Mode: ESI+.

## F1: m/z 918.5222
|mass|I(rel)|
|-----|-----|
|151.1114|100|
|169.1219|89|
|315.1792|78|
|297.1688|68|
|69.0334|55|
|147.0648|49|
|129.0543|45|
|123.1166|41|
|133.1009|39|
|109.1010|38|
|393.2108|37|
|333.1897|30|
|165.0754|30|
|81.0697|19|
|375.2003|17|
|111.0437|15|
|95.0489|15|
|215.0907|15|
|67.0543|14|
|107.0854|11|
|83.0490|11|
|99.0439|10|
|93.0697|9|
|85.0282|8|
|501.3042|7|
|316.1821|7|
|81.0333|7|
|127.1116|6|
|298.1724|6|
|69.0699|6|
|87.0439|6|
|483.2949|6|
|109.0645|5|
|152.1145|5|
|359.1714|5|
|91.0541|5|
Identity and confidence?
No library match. Formula: undetermined. By mass alone: 169.1219 C10H17O2+, 165.0754 C6H13O5+, 151.1114 C10H15O+, 147.0648 C6H11O4+, 133.1009 C10H13+, 129.0543 C6H9O3+, 127.1116 C8H15O+, 123.1166 C9H15+, 111.0437 C6H7O2+, 109.1010 C8H13+, 109.0645 C7H9O+, 107.0854 C8H11+, 99.0439 C5H7O2+, 95.0489 C6H7O+, 93.0697 C7H9+, 87.0439 C4H7O2+, 85.0282 C4H5O2+, 83.0490 C5H7O+, 81.0697 C6H9+, 81.0333 C5H5O+, 69.0699 C5H9+, 69.0334 C4H5O+, 67.0543 C5H7+. tR 6.0 min.

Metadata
Source given for the study: Alternaria
Acquired on: Q Exactive
This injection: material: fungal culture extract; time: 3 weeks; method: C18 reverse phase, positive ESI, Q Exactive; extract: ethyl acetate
Title: Chemical and Genetic Fungal Diversity
